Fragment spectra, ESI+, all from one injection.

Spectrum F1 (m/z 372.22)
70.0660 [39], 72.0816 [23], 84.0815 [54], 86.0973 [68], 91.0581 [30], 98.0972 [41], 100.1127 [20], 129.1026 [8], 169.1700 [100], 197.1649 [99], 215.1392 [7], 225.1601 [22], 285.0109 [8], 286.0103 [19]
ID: By mass alone: 169.1700 C10H21N2+, 98.0972 C6H12N+, 86.0973 C5H12N+, 84.0815 C5H10N+, 70.0660 C4H8N+. Possible markers: 86.0973 (leucine or isoleucine immonium), 84.0815 (lysine or pipecolate immonium), 70.0660 (proline immonium). No confident formula. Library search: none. Elutes at 751 s.

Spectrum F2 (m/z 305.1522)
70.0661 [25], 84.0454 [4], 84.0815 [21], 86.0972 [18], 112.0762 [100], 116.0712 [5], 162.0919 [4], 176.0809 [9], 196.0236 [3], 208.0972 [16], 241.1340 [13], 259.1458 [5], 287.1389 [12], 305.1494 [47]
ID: By mass alone: 86.0972 C5H12N+, 84.0815 C5H10N+, 70.0661 C4H8N+. Possible markers: 86.0972 (leucine or isoleucine immonium), 84.0815 (lysine or pipecolate immonium), 70.0661 (proline immonium). No confident formula. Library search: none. Elutes at 742 s.

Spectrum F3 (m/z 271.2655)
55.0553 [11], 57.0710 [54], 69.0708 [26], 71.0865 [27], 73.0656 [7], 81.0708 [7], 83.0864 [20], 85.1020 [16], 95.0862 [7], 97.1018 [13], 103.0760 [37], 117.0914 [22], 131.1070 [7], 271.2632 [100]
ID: By mass alone: 85.1020 C6H13+, 83.0864 C6H11+, 71.0865 C5H11+, 69.0708 C5H9+, 57.0710 C4H9+. No confident formula. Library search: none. Elutes at 740 s.

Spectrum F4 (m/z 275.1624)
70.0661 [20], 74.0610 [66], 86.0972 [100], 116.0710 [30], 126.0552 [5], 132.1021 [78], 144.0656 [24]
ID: By mass alone: 116.0710 C5H10NO2+, 86.0972 C5H12N+, 74.0610 C3H8NO+, 70.0661 C4H8N+. Possible markers: 86.0972 (leucine or isoleucine immonium), 70.0661 (proline immonium). No confident formula. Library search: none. Elutes at 749 s.

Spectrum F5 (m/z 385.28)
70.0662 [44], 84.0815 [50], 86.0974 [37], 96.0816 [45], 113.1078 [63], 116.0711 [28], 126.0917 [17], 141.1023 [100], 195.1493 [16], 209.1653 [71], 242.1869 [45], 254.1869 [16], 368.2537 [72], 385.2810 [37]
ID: By mass alone: 113.1078 C6H13N2+, 96.0816 C6H10N+, 86.0974 C5H12N+, 84.0815 C5H10N+, 70.0662 C4H8N+. Possible markers: 86.0974 (leucine or isoleucine immonium), 84.0815 (lysine or pipecolate immonium), 70.0662 (proline immonium). No confident formula. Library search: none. Elutes at 752 s.

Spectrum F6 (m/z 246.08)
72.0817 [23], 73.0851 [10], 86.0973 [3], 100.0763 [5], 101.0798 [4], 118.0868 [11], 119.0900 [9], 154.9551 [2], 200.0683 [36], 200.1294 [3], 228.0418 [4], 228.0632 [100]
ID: By mass alone: 118.0868 C5H12NO2+, 72.0817 C4H10N+. No confident formula. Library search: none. Elutes at 747 s.

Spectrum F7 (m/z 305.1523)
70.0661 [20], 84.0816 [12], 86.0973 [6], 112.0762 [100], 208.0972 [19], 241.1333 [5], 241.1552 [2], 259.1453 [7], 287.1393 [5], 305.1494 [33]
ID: By mass alone: 86.0973 C5H12N+, 84.0816 C5H10N+, 70.0661 C4H8N+. Possible markers: 70.0661 (proline immonium). No confident formula. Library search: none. Elutes at 740 s.

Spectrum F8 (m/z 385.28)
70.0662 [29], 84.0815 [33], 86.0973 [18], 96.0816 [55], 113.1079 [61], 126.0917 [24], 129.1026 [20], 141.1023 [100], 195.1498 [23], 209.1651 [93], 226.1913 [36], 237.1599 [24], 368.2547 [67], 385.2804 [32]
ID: By mass alone: 113.1079 C6H13N2+, 96.0816 C6H10N+, 86.0973 C5H12N+, 84.0815 C5H10N+, 70.0662 C4H8N+. Possible markers: 86.0973 (leucine or isoleucine immonium), 84.0815 (lysine or pipecolate immonium), 70.0662 (proline immonium). No confident formula. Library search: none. Elutes at 749 s.

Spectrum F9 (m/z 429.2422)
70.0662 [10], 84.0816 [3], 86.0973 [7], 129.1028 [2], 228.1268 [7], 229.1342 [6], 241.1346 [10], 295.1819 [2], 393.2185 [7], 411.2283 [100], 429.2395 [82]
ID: By mass alone: 86.0973 C5H12N+, 70.0662 C4H8N+. No confident formula. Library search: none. Elutes at 740 s.

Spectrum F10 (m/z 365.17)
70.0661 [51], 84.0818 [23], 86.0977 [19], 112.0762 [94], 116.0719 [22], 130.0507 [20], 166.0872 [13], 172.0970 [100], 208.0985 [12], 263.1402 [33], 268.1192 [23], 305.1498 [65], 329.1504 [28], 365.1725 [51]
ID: By mass alone: 116.0719 C5H10NO2+, 86.0977 C5H12N+, 84.0818 C5H10N+, 70.0661 C4H8N+. Possible markers: 86.0977 (leucine or isoleucine immonium), 84.0818 (lysine or pipecolate immonium), 70.0661 (proline immonium). No confident formula. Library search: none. Elutes at 746 s.

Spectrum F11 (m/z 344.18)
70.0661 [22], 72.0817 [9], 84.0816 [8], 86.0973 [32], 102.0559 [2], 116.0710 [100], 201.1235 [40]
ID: By mass alone: 116.0710 C5H10NO2+, 86.0973 C5H12N+, 84.0816 C5H10N+, 72.0817 C4H10N+, 70.0661 C4H8N+. Possible markers: 86.0973 (leucine or isoleucine immonium), 70.0661 (proline immonium). No confident formula. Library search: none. Elutes at 742 s.

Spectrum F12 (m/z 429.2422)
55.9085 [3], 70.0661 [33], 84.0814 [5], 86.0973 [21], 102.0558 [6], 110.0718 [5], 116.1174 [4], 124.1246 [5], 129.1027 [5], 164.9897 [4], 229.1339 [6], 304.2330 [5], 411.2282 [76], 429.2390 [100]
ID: By mass alone: 116.1174 C5H14N3+, 102.0558 C4H8NO2+, 86.0973 C5H12N+, 84.0814 C5H10N+, 70.0661 C4H8N+. Possible markers: 86.0973 (leucine or isoleucine immonium), 70.0661 (proline immonium). No confident formula. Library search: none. Elutes at 743 s.

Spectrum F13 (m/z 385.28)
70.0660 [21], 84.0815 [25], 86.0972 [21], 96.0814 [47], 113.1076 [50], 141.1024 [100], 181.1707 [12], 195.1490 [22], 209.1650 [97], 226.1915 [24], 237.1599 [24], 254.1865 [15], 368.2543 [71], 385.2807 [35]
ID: By mass alone: 113.1076 C6H13N2+, 96.0814 C6H10N+, 86.0972 C5H12N+, 84.0815 C5H10N+, 70.0660 C4H8N+. Possible markers: 86.0972 (leucine or isoleucine immonium), 84.0815 (lysine or pipecolate immonium), 70.0660 (proline immonium). No confident formula. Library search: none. Elutes at 740 s.

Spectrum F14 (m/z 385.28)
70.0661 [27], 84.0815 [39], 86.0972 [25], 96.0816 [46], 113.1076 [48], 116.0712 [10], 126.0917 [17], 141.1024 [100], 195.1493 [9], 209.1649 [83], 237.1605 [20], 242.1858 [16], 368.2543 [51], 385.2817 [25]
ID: By mass alone: 113.1076 C6H13N2+, 96.0816 C6H10N+, 86.0972 C5H12N+, 84.0815 C5H10N+, 70.0661 C4H8N+. Possible markers: 86.0972 (leucine or isoleucine immonium), 84.0815 (lysine or pipecolate immonium), 70.0661 (proline immonium). No confident formula. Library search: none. Elutes at 750 s.

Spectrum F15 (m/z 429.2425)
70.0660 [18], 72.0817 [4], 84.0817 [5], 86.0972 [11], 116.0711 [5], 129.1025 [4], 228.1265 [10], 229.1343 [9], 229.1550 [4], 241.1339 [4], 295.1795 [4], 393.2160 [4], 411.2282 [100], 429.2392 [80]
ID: By mass alone: 86.0972 C5H12N+, 70.0660 C4H8N+. Possible markers: 70.0660 (proline immonium). No confident formula. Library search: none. Elutes at 741 s.

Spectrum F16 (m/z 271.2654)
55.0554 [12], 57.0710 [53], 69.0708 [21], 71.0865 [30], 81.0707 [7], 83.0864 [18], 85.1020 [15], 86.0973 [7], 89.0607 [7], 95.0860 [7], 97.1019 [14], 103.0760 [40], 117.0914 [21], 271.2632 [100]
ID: By mass alone: 85.1020 C6H13+, 83.0864 C6H11+, 71.0865 C5H11+, 69.0708 C5H9+, 57.0710 C4H9+. No confident formula. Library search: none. Elutes at 743 s.

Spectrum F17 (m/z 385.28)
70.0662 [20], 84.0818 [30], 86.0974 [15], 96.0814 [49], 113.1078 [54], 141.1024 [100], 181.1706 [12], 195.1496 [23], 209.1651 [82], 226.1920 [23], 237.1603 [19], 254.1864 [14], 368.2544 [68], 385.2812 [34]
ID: By mass alone: 113.1078 C6H13N2+, 96.0814 C6H10N+, 86.0974 C5H12N+, 84.0818 C5H10N+, 70.0662 C4H8N+. Possible markers: 86.0974 (leucine or isoleucine immonium), 84.0818 (lysine or pipecolate immonium), 70.0662 (proline immonium). No confident formula. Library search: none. Elutes at 742 s.

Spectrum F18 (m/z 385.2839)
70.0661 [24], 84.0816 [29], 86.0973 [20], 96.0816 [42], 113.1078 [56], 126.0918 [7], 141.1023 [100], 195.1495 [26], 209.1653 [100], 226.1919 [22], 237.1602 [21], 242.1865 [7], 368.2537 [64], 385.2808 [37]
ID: By mass alone: 113.1078 C6H13N2+, 96.0816 C6H10N+, 86.0973 C5H12N+, 84.0816 C5H10N+, 70.0661 C4H8N+. Possible markers: 86.0973 (leucine or isoleucine immonium), 84.0816 (lysine or pipecolate immonium), 70.0661 (proline immonium). No confident formula. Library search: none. Elutes at 747 s.

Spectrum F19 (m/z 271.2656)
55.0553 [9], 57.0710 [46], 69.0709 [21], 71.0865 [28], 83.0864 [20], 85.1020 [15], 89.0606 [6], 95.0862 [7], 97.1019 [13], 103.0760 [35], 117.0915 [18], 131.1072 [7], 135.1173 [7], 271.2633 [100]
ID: By mass alone: 85.1020 C6H13+, 83.0864 C6H11+, 71.0865 C5H11+, 69.0709 C5H9+, 57.0710 C4H9+. No confident formula. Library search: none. Elutes at 741 s.

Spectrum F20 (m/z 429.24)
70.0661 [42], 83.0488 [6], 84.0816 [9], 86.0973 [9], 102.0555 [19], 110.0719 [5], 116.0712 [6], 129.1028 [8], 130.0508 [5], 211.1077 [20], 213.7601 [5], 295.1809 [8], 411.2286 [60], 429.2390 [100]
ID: By mass alone: 116.0712 C5H10NO2+, 102.0555 C4H8NO2+, 86.0973 C5H12N+, 84.0816 C5H10N+, 70.0661 C4H8N+. Possible markers: 84.0816 (lysine or pipecolate immonium), 70.0661 (proline immonium). No confident formula. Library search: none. Elutes at 749 s.

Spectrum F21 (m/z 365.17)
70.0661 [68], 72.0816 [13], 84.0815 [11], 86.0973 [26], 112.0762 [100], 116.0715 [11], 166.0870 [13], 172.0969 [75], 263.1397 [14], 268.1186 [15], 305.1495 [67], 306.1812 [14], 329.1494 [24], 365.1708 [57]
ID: By mass alone: 116.0715 C5H10NO2+, 86.0973 C5H12N+, 84.0815 C5H10N+, 72.0816 C4H10N+, 70.0661 C4H8N+. Possible markers: 86.0973 (leucine or isoleucine immonium), 70.0661 (proline immonium). No confident formula. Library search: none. Elutes at 741 s.

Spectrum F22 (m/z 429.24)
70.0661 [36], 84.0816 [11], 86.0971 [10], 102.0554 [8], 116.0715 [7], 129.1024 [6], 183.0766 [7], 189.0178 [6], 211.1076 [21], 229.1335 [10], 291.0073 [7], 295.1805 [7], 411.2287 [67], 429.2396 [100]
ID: By mass alone: 116.0715 C5H10NO2+, 102.0554 C4H8NO2+, 86.0971 C5H12N+, 84.0816 C5H10N+, 70.0661 C4H8N+. Possible markers: 84.0816 (lysine or pipecolate immonium), 70.0661 (proline immonium). No confident formula. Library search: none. Elutes at 751 s.

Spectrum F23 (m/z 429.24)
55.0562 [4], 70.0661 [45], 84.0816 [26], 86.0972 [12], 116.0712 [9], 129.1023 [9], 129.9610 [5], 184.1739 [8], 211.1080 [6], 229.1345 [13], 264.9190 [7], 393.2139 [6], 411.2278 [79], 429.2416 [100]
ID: By mass alone: 116.0712 C5H10NO2+, 86.0972 C5H12N+, 84.0816 C5H10N+, 70.0661 C4H8N+. Possible markers: 84.0816 (lysine or pipecolate immonium), 70.0661 (proline immonium). No confident formula. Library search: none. Elutes at 745 s.

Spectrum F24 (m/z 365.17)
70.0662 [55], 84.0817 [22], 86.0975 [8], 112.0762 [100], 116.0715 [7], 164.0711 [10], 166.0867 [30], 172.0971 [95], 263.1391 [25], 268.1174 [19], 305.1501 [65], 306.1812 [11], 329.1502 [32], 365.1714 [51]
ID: By mass alone: 116.0715 C5H10NO2+, 86.0975 C5H12N+, 84.0817 C5H10N+, 70.0662 C4H8N+. Possible markers: 84.0817 (lysine or pipecolate immonium), 70.0662 (proline immonium). No confident formula. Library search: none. Elutes at 743 s.

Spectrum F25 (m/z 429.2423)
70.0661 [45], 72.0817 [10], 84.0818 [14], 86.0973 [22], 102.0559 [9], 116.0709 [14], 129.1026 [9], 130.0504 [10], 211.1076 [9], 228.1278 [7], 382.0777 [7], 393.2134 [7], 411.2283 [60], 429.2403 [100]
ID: By mass alone: 116.0709 C5H10NO2+, 86.0973 C5H12N+, 84.0818 C5H10N+, 72.0817 C4H10N+, 70.0661 C4H8N+. Possible markers: 86.0973 (leucine or isoleucine immonium), 84.0818 (lysine or pipecolate immonium), 70.0661 (proline immonium). No confident formula. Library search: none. Elutes at 748 s.

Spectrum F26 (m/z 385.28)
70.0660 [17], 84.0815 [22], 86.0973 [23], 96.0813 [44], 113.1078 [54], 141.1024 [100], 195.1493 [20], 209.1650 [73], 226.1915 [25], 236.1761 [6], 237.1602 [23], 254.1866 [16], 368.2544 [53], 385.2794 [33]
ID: By mass alone: 113.1078 C6H13N2+, 96.0813 C6H10N+, 86.0973 C5H12N+, 84.0815 C5H10N+, 70.0660 C4H8N+. Possible markers: 86.0973 (leucine or isoleucine immonium), 84.0815 (lysine or pipecolate immonium), 70.0660 (proline immonium). No confident formula. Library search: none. Elutes at 746 s.

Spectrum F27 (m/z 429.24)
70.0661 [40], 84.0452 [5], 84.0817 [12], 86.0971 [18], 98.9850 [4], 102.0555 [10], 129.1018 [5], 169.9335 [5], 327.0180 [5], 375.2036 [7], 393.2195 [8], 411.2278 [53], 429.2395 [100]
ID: By mass alone: 102.0555 C4H8NO2+, 86.0971 C5H12N+, 84.0817 C5H10N+, 84.0452 C4H6NO+, 70.0661 C4H8N+. Possible markers: 86.0971 (leucine or isoleucine immonium), 84.0817 (lysine or pipecolate immonium), 70.0661 (proline immonium). No confident formula. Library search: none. Elutes at 746 s.

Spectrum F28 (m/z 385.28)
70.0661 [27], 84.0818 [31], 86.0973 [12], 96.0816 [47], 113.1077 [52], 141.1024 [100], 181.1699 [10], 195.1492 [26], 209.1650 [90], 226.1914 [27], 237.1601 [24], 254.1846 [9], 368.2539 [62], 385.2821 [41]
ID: By mass alone: 113.1077 C6H13N2+, 96.0816 C6H10N+, 86.0973 C5H12N+, 84.0818 C5H10N+, 70.0661 C4H8N+. Possible markers: 84.0818 (lysine or pipecolate immonium), 70.0661 (proline immonium). No confident formula. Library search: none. Elutes at 743 s.

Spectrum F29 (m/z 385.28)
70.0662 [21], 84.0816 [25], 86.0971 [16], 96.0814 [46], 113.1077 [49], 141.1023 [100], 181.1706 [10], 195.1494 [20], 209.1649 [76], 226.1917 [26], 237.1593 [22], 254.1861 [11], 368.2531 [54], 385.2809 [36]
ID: By mass alone: 113.1077 C6H13N2+, 96.0814 C6H10N+, 86.0971 C5H12N+, 84.0816 C5H10N+, 70.0662 C4H8N+. Possible markers: 86.0971 (leucine or isoleucine immonium), 84.0816 (lysine or pipecolate immonium), 70.0662 (proline immonium). No confident formula. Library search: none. Elutes at 744 s.

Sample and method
Organism or sample type: Streptomyces coelicolor
MS platform: Diones UltiMate 3000
Preparation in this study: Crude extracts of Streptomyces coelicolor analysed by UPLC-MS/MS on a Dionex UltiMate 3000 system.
Dataset: Streptomyces data August 2019
Accession: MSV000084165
